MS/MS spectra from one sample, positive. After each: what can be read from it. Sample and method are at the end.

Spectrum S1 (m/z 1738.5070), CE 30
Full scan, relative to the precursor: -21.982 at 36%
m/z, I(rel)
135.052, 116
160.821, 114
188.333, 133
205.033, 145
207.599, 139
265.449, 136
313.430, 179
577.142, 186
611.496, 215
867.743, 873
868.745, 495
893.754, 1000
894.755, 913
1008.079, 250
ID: Best ion formula, uncertain: C112H201O12+. This ion alone may not settle the call. Some main peaks are unassigned, so the spectrum may be mixed. Elutes at 25.8 min.

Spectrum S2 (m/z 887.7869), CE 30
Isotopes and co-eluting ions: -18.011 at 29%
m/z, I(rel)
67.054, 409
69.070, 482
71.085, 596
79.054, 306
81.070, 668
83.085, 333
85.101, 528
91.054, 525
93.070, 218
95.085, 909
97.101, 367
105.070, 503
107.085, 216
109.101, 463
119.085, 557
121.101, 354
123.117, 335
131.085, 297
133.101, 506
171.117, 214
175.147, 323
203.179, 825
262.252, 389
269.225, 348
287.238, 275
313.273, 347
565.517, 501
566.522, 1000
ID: The ion is C56H104NO6+. Class: Glycerolipids. The selected precursor is its M+1 isotope peak. (p = 0.91). Elutes at 25.8 min.

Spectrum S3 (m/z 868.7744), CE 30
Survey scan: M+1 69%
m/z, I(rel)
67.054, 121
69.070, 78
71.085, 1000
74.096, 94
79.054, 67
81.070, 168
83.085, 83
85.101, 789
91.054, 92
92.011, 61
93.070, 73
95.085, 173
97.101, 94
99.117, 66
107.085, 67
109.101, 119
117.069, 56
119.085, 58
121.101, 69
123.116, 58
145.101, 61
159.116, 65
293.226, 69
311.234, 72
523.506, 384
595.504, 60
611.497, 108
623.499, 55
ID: Best ion formula, uncertain: C56H102NO5+. This ion alone may not settle the call. (p = 0.77). Elutes at 25.9 min.
Peak formulas, by exact mass: m/z 67.054 C5H7+; m/z 69.070 C5H9+; m/z 71.085 C5H11+; m/z 74.096 C4H12N+; m/z 79.054 C6H7+; m/z 81.070 C6H9+; m/z 83.085 C6H11+; m/z 85.101 C6H13+; m/z 91.054 C7H7+; m/z 93.070 C7H9+; m/z 95.085 C7H11+; m/z 97.101 C7H13+; m/z 99.117 C7H15+; m/z 107.085 C8H11+; m/z 109.101 C8H13+; m/z 117.069 C9H9+; m/z 119.085 C9H11+; m/z 121.101 C9H13+; m/z 123.116 C9H15+; m/z 145.101 C11H13+; m/z 159.116 C12H15+; m/z 293.226 C22H29+; m/z 523.506 C34H67O3+

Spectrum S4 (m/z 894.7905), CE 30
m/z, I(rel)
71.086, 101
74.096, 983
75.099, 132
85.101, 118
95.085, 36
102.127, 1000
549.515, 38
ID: Best ion formula, uncertain: C58H104NO5+. This ion alone may not settle the call. (p = 0.78) The spectrum may be mixed. Elutes at 25.9 min.
Peak formulas, by exact mass: m/z 71.086 C5H11+; m/z 74.096 C4H12N+; m/z 85.101 C6H13+; m/z 102.127 C6H16N+

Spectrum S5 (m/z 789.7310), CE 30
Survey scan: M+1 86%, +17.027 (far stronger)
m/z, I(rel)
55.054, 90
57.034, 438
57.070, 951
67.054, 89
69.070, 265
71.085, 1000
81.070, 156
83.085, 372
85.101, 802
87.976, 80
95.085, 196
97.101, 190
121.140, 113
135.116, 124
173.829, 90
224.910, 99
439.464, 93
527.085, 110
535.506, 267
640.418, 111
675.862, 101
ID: Best ion formula, uncertain: C51H97O5+. Elutes at 25.9 min.
Peak formulas, by exact mass: m/z 55.054 C4H7+; m/z 57.034 C3H5O+; m/z 57.070 C4H9+; m/z 67.054 C5H7+; m/z 69.070 C5H9+; m/z 71.085 C5H11+; m/z 81.070 C6H9+; m/z 83.085 C6H11+; m/z 85.101 C6H13+; m/z 95.085 C7H11+; m/z 97.101 C7H13+; m/z 135.116 C10H15+; m/z 535.506 C35H67O3+

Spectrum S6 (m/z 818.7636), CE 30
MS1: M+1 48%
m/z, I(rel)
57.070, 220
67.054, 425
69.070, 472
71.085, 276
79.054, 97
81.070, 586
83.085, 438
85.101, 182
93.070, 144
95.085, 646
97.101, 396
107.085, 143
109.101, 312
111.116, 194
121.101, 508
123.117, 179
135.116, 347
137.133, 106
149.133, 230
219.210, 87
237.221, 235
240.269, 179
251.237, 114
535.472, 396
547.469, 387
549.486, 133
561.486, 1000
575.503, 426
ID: By mass alone: 149.133 C11H17+, 137.133 C10H17+, 135.116 C10H15+, 123.117 C9H15+, 121.101 C9H13+, 111.116 C8H15+, 109.101 C8H13+, 107.085 C8H11+, 97.101 C7H13+, 95.085 C7H11+, 93.070 C7H9+, 85.101 C6H13+, 83.085 C6H11+, 81.070 C6H9+, 79.054 C6H7+, 71.085 C5H11+, 69.070 C5H9+, 67.054 C5H7+, 57.070 C4H9+. Elutes at 26.0 min.

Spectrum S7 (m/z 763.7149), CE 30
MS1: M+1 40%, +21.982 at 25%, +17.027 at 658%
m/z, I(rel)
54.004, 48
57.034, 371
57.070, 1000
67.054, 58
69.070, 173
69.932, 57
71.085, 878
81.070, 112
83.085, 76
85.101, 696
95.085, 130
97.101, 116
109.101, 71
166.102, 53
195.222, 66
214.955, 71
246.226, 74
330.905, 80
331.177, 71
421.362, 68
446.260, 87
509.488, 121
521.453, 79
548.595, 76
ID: By mass alone: 109.101 C8H13+, 97.101 C7H13+, 95.085 C7H11+, 85.101 C6H13+, 83.085 C6H11+, 81.070 C6H9+, 71.085 C5H11+, 69.070 C5H9+, 67.054 C5H7+, 57.070 C4H9+, 57.034 C3H5O+. Elutes at 26.0 min.

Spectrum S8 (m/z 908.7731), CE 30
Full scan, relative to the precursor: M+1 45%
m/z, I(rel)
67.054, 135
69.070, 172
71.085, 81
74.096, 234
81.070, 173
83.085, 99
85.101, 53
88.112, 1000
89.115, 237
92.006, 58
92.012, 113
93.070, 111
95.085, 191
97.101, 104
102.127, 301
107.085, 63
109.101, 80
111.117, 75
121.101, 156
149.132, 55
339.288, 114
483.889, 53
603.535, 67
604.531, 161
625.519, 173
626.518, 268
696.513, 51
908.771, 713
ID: Best ion formula, uncertain: C57H104NaO6+. The selected precursor is its M+1 isotope peak. Elutes at 26.1 min.

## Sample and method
Organism or sample type: Mus musculus
Instrument: Thermo Q Exactive Orbitrap
Treatment: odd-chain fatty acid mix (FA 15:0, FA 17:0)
Dose: 100 uM
Material: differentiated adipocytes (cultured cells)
Time: 96 h
Strain: 3T3-L1
Genotype: wild type
Project: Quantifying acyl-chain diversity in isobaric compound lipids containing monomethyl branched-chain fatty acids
